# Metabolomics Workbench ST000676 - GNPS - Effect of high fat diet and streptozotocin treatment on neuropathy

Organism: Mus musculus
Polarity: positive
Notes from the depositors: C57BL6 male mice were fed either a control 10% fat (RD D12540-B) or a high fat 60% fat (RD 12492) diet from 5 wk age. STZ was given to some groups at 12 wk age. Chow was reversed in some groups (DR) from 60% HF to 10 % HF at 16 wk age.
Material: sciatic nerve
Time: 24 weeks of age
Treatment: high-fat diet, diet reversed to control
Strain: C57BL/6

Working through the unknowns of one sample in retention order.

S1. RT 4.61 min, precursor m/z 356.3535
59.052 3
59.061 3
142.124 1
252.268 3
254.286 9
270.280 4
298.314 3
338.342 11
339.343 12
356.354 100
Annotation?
Best ion formula, uncertain: C22H46NO2+.

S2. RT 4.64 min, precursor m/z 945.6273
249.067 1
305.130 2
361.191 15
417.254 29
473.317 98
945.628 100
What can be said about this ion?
Best ion formula, uncertain: C58H91O6P2+.

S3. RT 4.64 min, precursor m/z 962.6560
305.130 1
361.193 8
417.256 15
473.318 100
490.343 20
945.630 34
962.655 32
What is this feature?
Best ion formula, uncertain: C58H94NO6P2+. Likely class: Benzene and substituted derivatives. Another ion of the same compound would help confirm this.
Peaks:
m/z 945.630 C58H91O6P2+ (loss of NH3)
m/z 962.655 C58H94NO6P2+ (precursor)

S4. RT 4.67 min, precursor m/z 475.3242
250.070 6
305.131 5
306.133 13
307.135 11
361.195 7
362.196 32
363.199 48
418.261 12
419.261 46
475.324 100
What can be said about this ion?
Best ion formula, uncertain: C29H46O3P+. What was isolated is the M+2 isotope of that ion.

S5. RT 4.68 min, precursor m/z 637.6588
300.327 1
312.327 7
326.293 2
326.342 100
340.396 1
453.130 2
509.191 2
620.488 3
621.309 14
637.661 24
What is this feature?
Formula candidates: C41H85N2O2+ (60% of fragment height).

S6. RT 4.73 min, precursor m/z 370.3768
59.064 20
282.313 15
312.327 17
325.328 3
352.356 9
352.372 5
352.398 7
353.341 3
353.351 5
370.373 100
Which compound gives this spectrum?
Losses from the precursor: NH3 to 353.351.

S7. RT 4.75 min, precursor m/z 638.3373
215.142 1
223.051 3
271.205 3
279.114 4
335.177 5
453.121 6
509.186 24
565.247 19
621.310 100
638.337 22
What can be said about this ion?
Best ion formula, uncertain: C33H54NO7P2+.
Peaks:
m/z 335.177 C19H28O3P+
m/z 453.121 C21H27O7P2+
m/z 509.186 C25H35O7P2+
m/z 565.247 C29H43O7P2+ (loss of C4H11N)
m/z 621.310 C33H51O7P2+ (loss of NH3)
m/z 638.337 C33H54NO7P2+ (precursor)
Candidates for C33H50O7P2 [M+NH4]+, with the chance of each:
CC(C)(C)c1ccc(OP2OCC3(CO2)COP(=O)(Oc2ccc(C(C)(C)C)cc2C(C)(C)C)OC3)c(C(C)(C)C)c1 0.39
not listed 0.61

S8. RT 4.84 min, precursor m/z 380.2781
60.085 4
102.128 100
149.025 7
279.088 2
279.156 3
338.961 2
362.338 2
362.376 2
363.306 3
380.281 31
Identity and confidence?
Low-mass fragments fit 102.128 C6H16N+. Formula candidates: C22H38NO4+ (42% of fragment height).

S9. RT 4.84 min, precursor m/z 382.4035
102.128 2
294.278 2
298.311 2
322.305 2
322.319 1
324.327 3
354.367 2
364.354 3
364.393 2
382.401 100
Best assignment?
Losses from the precursor: H2O to 364.393. Low-mass fragments fit 102.128 C6H16N+.

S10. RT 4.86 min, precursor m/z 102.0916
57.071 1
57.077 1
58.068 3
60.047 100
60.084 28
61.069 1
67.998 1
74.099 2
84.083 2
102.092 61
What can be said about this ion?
Best ion formula, uncertain: C5H12NO+.

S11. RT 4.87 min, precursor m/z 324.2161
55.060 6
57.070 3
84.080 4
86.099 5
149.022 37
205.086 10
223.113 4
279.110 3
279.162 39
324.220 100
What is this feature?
Composition C18H30NO4+; not identified further. This scan alone may not settle the call.

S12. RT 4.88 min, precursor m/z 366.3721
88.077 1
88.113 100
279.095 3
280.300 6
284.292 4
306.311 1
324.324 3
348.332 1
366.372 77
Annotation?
Tentatively N-pentylnonadec-9-enamide, CCCCCCCCCC=CCCCCCCCC(=O)NCCCCC or a related isomer (C24H47NO, [M+H]+).
Peaks:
m/z 88.113 C5H14N+
m/z 280.300 C19H38N+ (loss of C5H10O)
m/z 366.372 C24H48NO+ (precursor)
Candidates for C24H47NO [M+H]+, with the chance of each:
N-pentylnonadec-9-enamide, CCCCCCCCCC=CCCCCCCCC(=O)NCCCCC 0.16
not listed 0.84

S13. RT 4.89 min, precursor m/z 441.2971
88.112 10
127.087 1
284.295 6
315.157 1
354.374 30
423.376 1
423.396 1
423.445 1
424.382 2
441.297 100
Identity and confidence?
Composition C26H42NaO4+; not identified further. Another ion of the same compound would help confirm this.

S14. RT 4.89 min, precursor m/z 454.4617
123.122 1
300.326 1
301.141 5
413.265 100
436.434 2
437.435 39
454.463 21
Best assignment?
Best ion formula, uncertain: C29H60NO2+. Some main peaks are unassigned, so the spectrum may be mixed.

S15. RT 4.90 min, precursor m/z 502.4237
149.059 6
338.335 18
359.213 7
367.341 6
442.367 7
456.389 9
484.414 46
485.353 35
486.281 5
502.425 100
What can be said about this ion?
Best ion formula, uncertain: C32H56NO3+.

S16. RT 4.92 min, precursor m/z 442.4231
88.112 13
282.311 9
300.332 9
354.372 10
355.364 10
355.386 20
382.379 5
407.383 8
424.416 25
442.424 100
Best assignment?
Best ion formula, uncertain: C27H56NO3+.

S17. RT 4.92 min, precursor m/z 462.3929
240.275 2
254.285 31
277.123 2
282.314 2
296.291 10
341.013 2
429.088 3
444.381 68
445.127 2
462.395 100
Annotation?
Likely formula C29H51NO3 ([M+H]+, ion C29H52NO3+).
Peaks:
m/z 254.285 C17H36N+
m/z 444.381 C29H50NO2+ (loss of H2O)
m/z 462.395 C29H52NO3+ (precursor)

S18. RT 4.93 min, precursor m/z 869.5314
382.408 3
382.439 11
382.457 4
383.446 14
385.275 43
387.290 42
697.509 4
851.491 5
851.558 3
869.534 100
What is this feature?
Best ion formula, uncertain: C50H78O10P+.
Peaks:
m/z 385.275 C25H37O3+
m/z 387.290 C25H39O3+
m/z 869.534 C50H78O10P+ (precursor)

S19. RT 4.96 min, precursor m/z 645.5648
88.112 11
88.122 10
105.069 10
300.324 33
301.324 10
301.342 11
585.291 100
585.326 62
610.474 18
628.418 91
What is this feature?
Low-mass fragments fit 105.069 C8H9+, 88.112 C5H14N+.

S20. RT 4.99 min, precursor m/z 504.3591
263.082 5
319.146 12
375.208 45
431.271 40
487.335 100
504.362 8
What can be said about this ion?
Best ion formula, uncertain: C30H51NO3P+. Another ion of the same compound would help confirm this.
Peaks:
m/z 263.082 C14H16O3P+
m/z 319.146 C18H24O3P+
m/z 375.208 C22H32O3P+
m/z 431.271 C26H40O3P+ (loss of C4H11N)
m/z 487.335 C30H48O3P+ (loss of NH3)
m/z 504.362 C30H51NO3P+ (precursor)

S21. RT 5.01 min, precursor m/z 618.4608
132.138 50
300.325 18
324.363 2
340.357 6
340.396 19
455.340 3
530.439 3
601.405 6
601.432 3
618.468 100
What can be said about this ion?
Low-mass fragments fit 132.138 C7H18NO+.

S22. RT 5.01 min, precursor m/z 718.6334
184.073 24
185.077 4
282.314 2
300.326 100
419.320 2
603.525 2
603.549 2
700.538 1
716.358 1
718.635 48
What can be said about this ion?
Formula candidates: C45H84NO5+ (77% of fragment height).

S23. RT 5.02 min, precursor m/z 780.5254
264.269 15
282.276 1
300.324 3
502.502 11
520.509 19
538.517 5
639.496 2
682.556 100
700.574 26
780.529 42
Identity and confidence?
Composition C40H78NO11S+; not identified further. This scan alone may not settle the call.

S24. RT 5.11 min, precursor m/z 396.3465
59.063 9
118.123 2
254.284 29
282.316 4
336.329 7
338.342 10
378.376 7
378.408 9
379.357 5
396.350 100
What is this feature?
Composition C24H46NO3+; not identified further. This scan alone may not settle the call.
Peaks:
m/z 118.123 C6H16NO+
m/z 254.284 C17H36N+
m/z 282.316 C19H40N+
m/z 338.342 C22H44NO+ (loss of C2H2O2)
m/z 396.350 C24H46NO3+ (precursor)

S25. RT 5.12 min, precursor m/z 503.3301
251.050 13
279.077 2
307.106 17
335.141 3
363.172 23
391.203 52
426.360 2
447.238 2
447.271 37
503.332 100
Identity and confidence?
Tentatively bis(2,4-ditert-butylphenyl) ethyl phosphate, CCOP(=O)(Oc1ccc(C(C)(C)C)cc1C(C)(C)C)Oc1ccc(C(C)(C)C)cc1C(C)(C)C (C30H47O4P, [M+H]+). Likely class: Organic phosphoric acids and derivatives.
Peaks:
m/z 279.077 C14H16O4P+
m/z 335.141 C18H24O4P+
m/z 363.172 C20H28O4P+
m/z 391.203 C22H32O4P+
m/z 503.332 C30H48O4P+ (precursor)
Candidates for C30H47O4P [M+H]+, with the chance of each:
bis(2,4-ditert-butylphenyl) ethyl phosphate, CCOP(=O)(Oc1ccc(C(C)(C)C)cc1C(C)(C)C)Oc1ccc(C(C)(C)C)cc1C(C)(C)C 0.64
not listed 0.36

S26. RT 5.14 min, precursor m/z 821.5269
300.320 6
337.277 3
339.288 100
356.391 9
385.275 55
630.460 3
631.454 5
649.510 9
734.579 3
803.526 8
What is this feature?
Best ion formula, uncertain: C46H78O10P+.
Peaks:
m/z 339.288 C21H39O3+
m/z 385.275 C25H37O3+
m/z 803.526 C46H76O9P+ (loss of H2O)

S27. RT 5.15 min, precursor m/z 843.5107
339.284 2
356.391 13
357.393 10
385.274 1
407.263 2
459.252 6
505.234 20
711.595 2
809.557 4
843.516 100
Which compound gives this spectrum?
Composition C46H77NaO10P+; not identified further. Another ion of the same compound would help confirm this.

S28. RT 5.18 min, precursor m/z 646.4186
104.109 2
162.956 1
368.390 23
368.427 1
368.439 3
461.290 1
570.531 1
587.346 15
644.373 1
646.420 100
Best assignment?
A weak lead: LPC 24:0, C32H66NO7P, [M+K]+. Another ion of the same compound would help confirm this.
Peaks:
m/z 368.390 C24H50NO+
m/z 587.346 C29H57KO7P+ (loss of C3H9N)
m/z 646.420 C32H66KNO7P+ (precursor)

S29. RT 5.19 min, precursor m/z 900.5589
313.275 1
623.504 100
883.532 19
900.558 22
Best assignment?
Likely formula C47H79O13P ([M+NH4]+, ion C47H83NO13P+). Likely class: Glycerophospholipids.
Peaks:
m/z 883.532 C47H80O13P+ (loss of NH3)
m/z 900.558 C47H83NO13P+ (precursor)

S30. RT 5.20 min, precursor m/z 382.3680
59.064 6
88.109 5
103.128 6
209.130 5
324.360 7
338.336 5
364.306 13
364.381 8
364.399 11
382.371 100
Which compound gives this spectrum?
Best ion formula, uncertain: C24H48NO2+. This scan alone may not settle the call.

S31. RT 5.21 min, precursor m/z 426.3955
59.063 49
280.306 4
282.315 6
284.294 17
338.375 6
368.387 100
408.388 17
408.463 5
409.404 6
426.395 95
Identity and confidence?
Composition C26H52NO3+; not identified further. This scan alone may not settle the call.
Peaks:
m/z 282.315 C19H40N+
m/z 284.294 C18H38NO+
m/z 368.387 C24H50NO+ (loss of C2H2O2)
m/z 426.395 C26H52NO3+ (precursor)

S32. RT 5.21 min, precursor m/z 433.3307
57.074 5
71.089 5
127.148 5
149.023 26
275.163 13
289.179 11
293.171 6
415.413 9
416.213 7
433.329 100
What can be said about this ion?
Likely formula C27H44O4 ([M+H]+, ion C27H45O4+). This scan alone may not settle the call.
Peaks:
m/z 127.148 C9H19+
m/z 149.023 C8H5O3+
m/z 275.163 C17H23O3+
m/z 289.179 C18H25O3+
m/z 433.329 C27H45O4+ (precursor)

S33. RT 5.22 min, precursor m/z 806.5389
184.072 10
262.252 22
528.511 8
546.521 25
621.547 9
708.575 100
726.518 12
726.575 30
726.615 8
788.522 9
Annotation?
A weak lead: SHexCer 36:2;O2, C42H79NO11S, [M+H]+.
Peaks:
m/z 262.252 C18H32N+
m/z 621.547 C39H73O5+
m/z 708.575 C42H78NO7+ (loss of H2O4S)

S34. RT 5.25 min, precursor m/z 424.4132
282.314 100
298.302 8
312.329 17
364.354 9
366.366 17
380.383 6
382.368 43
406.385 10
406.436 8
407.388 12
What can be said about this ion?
Best ion formula, uncertain: C27H54NO2+.
Peaks:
m/z 282.314 C19H40N+
m/z 382.368 C24H48NO2+ (loss of C3H6)
m/z 407.388 C27H51O2+ (loss of NH3)
